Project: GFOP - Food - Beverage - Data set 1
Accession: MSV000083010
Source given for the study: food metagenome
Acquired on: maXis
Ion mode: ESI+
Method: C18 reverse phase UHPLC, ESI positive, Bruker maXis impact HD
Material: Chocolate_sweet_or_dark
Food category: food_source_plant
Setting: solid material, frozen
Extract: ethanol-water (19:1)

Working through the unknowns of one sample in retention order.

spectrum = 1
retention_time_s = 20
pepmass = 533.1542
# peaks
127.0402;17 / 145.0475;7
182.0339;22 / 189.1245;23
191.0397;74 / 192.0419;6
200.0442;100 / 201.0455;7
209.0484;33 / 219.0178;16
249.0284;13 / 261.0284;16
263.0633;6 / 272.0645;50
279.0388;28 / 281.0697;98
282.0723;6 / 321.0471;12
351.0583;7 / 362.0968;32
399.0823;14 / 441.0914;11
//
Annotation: Neutral losses: C12H20O10 to 209.0484. Small ions: 127.0402 C6H7O3+. No formula scored well. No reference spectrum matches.

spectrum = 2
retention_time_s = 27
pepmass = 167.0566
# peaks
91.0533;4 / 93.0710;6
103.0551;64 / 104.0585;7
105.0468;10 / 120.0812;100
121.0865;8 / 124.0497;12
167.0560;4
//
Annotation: The ion is C6H7N4O2+. This scan alone may not settle the call. Much of the strong signal is not assigned to this ion.

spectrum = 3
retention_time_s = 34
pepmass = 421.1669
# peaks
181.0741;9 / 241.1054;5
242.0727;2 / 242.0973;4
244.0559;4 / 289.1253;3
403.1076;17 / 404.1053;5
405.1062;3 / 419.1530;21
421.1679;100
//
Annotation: Neutral losses: C5H8O4 to 289.1253, C6H12O6 to 241.1054. No formula scored well. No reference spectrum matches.

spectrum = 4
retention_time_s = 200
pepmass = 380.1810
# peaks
72.0810;5 C4H10N+ / 88.0389;5 C3H6NO2+
120.0821;27 C8H10N+ / 127.0877;11 C6H11N2O+
142.0871;31 C7H12NO2+ / 166.0877;15 C9H12NO2+
169.0997;8 / 170.0818;7 C8H12NO3+
187.1082;100 C8H15N2O3+ / 188.1066;6 C12H14NO+
//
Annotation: [M+H]+ of C18H25N3O6; probably Asp-Val-Phe, CC(C)C(NC(=O)C(N)CC(=O)O)C(=O)NC(Cc1ccccc1)C(=O)O or a near isomer. (p = 0.71).
Structure candidates for C18H25N3O6 [M+H]+, most likely first: Asp-Val-Phe, CC(C)C(NC(=O)C(N)CC(=O)O)C(=O)NC(Cc1ccccc1)C(=O)O 71%; something else 29%

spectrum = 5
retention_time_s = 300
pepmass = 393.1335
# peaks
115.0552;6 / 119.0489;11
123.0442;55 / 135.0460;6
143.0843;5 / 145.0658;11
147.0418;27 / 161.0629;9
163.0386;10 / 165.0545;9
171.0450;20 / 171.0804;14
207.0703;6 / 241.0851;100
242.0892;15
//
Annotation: Likely formula C23H20O6 ([M+H]+, ion C23H21O6+).

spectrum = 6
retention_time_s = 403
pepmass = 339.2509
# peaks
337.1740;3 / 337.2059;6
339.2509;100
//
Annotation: The ion is C18H36NaO4+. This ion alone may not settle the call.

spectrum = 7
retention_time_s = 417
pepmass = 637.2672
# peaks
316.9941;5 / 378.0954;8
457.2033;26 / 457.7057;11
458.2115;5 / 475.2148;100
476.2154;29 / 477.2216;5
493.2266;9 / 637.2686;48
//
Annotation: Neutral losses: C6H10O5 to 475.2148, C6H12O6 to 457.2033. No formula scored well. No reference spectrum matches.

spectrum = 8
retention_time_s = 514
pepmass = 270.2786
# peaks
102.0917;6 C5H12NO+ / 228.2316;20 C14H30NO+ loss of C3H6
229.2397;5 / 270.2788;100 precursor
//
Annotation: Likely formula C17H35NO ([M+H]+, ion C17H36NO+). (p = 0.89).
Structure candidates for C17H35NO [M+H]+, most likely first: N-(propan-2-yl)tetradecanamide, CCCCCCCCCCCCCC(=O)NC(C)C 10%; N,N-dimethylpentadecanamide, CCCCCCCCCCCCCCC(=O)N(C)C 4%; something else 86%

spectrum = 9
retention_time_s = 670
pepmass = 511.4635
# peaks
144.0815;100 C10H10N+ / 145.0828;10
254.2469;17 / 255.2509;4
282.2773;14 / 494.4354;4 C34H56NO+ loss of NH3
//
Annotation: [M+H]+ of C34H58N2O; a weak lead is tryptamine-C24:0, CCCCCCCCCCCCCCCCCCCCCCCC(=O)NCCc1c[nH]c2ccccc12 or something close to it. Likely class: Indoles and derivatives. This scan alone may not settle the call. (p = 0.69).
Structure candidates for C34H58N2O [M+H]+, most likely first: tryptamine-C24:0, CCCCCCCCCCCCCCCCCCCCCCCC(=O)NCCc1c[nH]c2ccccc12 69%; something else 31%
